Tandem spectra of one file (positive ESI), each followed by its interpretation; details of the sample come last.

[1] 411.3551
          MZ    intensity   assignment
      98.973            9
     136.930           23
     147.114           20 C6H15N2O2+
     149.096          100   C10H13O+
     150.102            9
     154.942           20
     159.119           11
     172.952           16
     174.103            9
     175.109           33 C7H15N2O3+
     188.115           10
     189.126           83   C13H17O+
     190.129           12
     190.962           21
     193.125           14
     203.147           17
     228.975           19
     246.987           10
Best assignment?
Likely the lipid FA 18:1 amide of lysine (C24H46N2O3, [M+H]+). Retention time: 334 s.

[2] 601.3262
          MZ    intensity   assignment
      98.981            3
     155.009           16   C3H8O5P+
     173.020            3
     261.035            4
     267.265            2
     317.208            2
     341.305          100  C21H41O3+
     342.309           24
     343.311            3
Best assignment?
A weak lead: LPI 18:0, C27H53O12P, [M+H]+. Retention time: 377 s.

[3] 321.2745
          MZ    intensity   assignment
      93.069            5      C7H9+
      95.047           27
      95.084            7     C7H11+
     105.071            6      C8H9+
     107.069            4
     107.087            7     C8H11+
     109.101            8     C8H13+
     113.058          100    C6H9O2+
     119.085            6     C9H11+
     121.100            6     C9H13+
     131.086           16    C10H11+
     135.118            6    C10H15+
     139.074            7   C8H11O2+
     145.096            6
     147.114            5
     149.131            6    C11H17+
     164.038            4
     181.122            6  C11H17O2+
Identity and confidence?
C21H37O2+; most likely C21H36O2 as [M+H]+. No structure assigned. Retention time: 508 s.

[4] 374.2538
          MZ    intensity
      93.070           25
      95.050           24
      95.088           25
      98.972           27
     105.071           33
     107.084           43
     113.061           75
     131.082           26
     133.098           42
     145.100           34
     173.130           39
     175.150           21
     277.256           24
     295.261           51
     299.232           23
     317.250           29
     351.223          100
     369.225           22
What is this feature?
Ion formula probably C19H36NO6+. Much of the strong signal is not assigned to this ion. Retention time: 573 s.

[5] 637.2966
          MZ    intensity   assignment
     147.114           10
     163.016            2
     189.162            2
     239.046            8
     295.105            3
     337.023           46
     338.026            4
     393.085           54 C15H23O8P2+
     394.089            5
     469.116           10 C21H27O8P2+
     525.180           43 C25H35O8P2+
     526.181           12
     527.189            3
     552.275            4
     581.242          100 C29H43O8P2+ (C4H8 lost)
     582.246           32
     583.246            5
     637.303           22  precursor
Which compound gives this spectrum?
Ion formula probably C33H51O8P2+. Retention time: 583 s.
Chance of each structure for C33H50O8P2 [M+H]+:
0.29 CC(C)(C)c1ccc(OP2(=O)OCC3(CO2)COP(=O)(Oc2ccc(C(C)(C)C)cc2C(C)(C)C)OC3)c(C(C)(C)C)c1
0.71 other

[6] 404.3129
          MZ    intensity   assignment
      91.052            4
      95.047           13
      97.098            5
     103.053            5      C8H7+
     109.102            6     C8H13+
     110.106            5
     111.086            4
     113.057           12
     117.956            9
     120.079          100    C8H10N+
     125.013            6
     146.973            5
     166.086           32  C9H12NO2+
     167.093            4
     321.272            5
     349.975            5
     351.962            6
     393.975            5
What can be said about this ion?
[M+H]+ of C25H41NO3; probably Phe-C16:0, CCCCCCCCCCCCCCCC(=O)NC(Cc1ccccc1)C(=O)O or a near isomer. A better scan would help confirm this. Retention time: 588 s.
Chance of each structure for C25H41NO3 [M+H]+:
0.86 Phe-C16:0, CCCCCCCCCCCCCCCC(=O)NC(Cc1ccccc1)C(=O)O
0.14 other

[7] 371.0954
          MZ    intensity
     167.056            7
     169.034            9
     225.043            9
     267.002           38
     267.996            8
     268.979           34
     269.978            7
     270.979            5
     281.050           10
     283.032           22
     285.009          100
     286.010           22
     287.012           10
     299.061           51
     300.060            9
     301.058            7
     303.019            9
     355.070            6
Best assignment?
Likely siloxane background ion. Retention time: 602 s.

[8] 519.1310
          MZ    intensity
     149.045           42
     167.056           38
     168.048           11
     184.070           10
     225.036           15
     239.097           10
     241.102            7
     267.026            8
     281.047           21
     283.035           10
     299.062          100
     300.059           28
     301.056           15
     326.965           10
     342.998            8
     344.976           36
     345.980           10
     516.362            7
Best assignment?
Likely siloxane background ion. Retention time: 604 s.

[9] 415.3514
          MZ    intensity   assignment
     119.087            2
     123.079            4
     133.099            2
     136.085            2
     151.074          100   C9H11O2+
     152.078            6
     161.132           15    C12H17+
     163.110            3
     165.091            2
     173.134            2
     177.091           17  C11H13O2+
     191.107           34  C12H15O2+
     192.110            6
     205.123           15  C13H17O2+
     255.213           10    C19H27+
     256.215            3
     273.222           11   C19H29O+
     317.180            3
Annotation?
Ion formula probably C28H47O2+. Likely class: Prenol lipids. Retention time: 633 s.
Chance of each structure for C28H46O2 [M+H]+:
0.14 CC(C)=CCCC(C)CCCC(C)CCCC1(C)CCc2cc(O)c(C)c(C)c2O1
0.13 CC(C)=CCCC(C)CCCC(C)CCCC1(C)CCc2c(C)c(O)cc(C)c2O1
0.73 other

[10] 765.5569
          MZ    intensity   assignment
     149.131            5    C11H17+
     215.179            5    C16H23+
     245.152            5  C16H21O2+
     247.168            5  C16H23O2+
     275.201            3
     309.258           18    C23H33+
     310.260            7
     337.253           10   C24H33O+
     338.253            4
     339.271            7   C24H35O+
     355.263           63  C24H35O2+
     356.265           14
     357.278          100  C24H37O2+
     358.283           22
     373.272           10  C24H37O3+
     374.275            5
     729.547           14 C48H73O5+ (2 H2O lost)
     730.548            7
What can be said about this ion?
Ion formula probably C48H77O7+. Retention time: 636 s.
Chance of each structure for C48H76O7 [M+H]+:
0.15 CC(CCC(=O)OC1CCC2(C)C(CCC3C2CC(O)C2(C)C(C(C)CCC(=O)O)CCC32)C1)C1CCC2C3CCC4CC(O)CCC4(C)C3CC(=O)C12C
0.85 other

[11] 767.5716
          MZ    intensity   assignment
     175.148            4
     215.177            8
     245.155            4
     247.172            3
     261.180            3
     309.257            9    C23H33+
     310.264            3
     321.252            3
     337.253            8   C24H33O+
     338.252            3
     339.270            5   C24H35O+
     355.262           29  C24H35O2+
     356.266           12
     357.279          100  C24H37O2+
     358.281           21
     373.272            6  C24H37O3+
     729.544            7
     730.541            4
Identity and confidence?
C48H79O7+; most likely C48H78O7 as [M+H]+. No structure assigned. Retention time: 639 s.
Chance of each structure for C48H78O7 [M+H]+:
0.11 CC(CCC(=O)OC1CCC2(C)C(CCC3C2CC(O)C2(C)C(C(C)CCC(=O)O)CCC32)C1)C1CCC2C3CCC4CC(O)CCC4(C)C3CC(O)C12C
0.05 CC(CCC(=O)OC1CCC2(C)C(C1)CC(O)C1C2CCC2(C)C(C(C)CCC(=O)O)CCC12)C1CCC2C3C(O)CC4CC(O)CCC4(C)C3CCC12C
0.84 other

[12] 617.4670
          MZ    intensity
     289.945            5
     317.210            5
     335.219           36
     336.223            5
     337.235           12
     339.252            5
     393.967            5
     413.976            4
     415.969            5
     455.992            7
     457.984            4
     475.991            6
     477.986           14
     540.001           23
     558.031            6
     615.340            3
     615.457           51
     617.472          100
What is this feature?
Ion formula probably C36H64NaO6+. The selected precursor is its M+2 isotope peak. Retention time: 684 s.

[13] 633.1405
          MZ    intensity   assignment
     223.062            7  C11H11O5+
     224.064            3
     225.051            5 C12H10NaO3+
     227.038            3   C6H11O9+
     285.012            4   C7H9O12+
     286.010            2
     287.008            5
     299.056            3
     300.062            3
     301.060            7
     355.069            4
     356.070            4
     357.068           11
     358.066            5
     361.025            3
     373.101            2
     631.450            2
     633.150          100  precursor
Identity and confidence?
Ion formula probably C27H30NaO16+. This ion alone may not settle the call. Retention time: 685 s.

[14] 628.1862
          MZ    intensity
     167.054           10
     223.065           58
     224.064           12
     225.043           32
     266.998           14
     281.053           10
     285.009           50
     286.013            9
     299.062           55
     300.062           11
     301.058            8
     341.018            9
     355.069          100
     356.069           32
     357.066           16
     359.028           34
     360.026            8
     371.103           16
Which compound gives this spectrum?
Likely siloxane background ion. Retention time: 685 s.

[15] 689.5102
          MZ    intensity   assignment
      97.063            2     C6H9O+
     137.058            3    C8H9O2+
     169.025            6  C4H10O5P+
     174.124            2
     191.067            3
     209.076            3
     213.088            2  C7H18O5P+
     219.132            3
     221.192            2   C15H25O+
     261.225            4
     474.312            3
     574.497            5
     575.518            4
     576.504            7
     686.434            4
     687.423            7
     687.504            5
     689.519          100  precursor
Identity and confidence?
Ion formula probably C38H74O8P+. A better scan would help confirm this. Retention time: 726 s.
Chance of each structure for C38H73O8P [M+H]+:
0.20 CCCCCCCCC=CCCCCCCCC(=O)OC(COC(=O)CCCCCCCCCCCCCCC)COP(=O)(O)OC
0.03 CCCCCCCCCC=CCCCCCCCC(=O)OC(COC(=O)CCCCCCCCCCCCCC)COP(=O)(O)OC
0.03 CCCCCCC=CCCCCCCCC(=O)OC(COC(=O)CCCCCCCCCCCCCCCCC)COP(=O)(O)OC
0.03 CCCCCCCC=CCCCCCCCC(=O)OC(COC(=O)CCCCCCCCCCCCCCCC)COP(=O)(O)OC
0.03 CCCCCCCCC=CCCCCCCCCCCCC(=O)OC(COC(=O)CCCCCCCCCCC)COP(=O)(O)OC
0.68 other

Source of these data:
Source: Homo sapiens and Solanum lycopersicum mixture
MS platform: maXis
Preparation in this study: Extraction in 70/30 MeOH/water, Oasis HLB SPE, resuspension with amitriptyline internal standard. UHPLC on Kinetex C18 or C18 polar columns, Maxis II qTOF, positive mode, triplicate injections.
Extract: 70/30 methanol/water, SPE Oasis HLB
Serum percent: 0
Material: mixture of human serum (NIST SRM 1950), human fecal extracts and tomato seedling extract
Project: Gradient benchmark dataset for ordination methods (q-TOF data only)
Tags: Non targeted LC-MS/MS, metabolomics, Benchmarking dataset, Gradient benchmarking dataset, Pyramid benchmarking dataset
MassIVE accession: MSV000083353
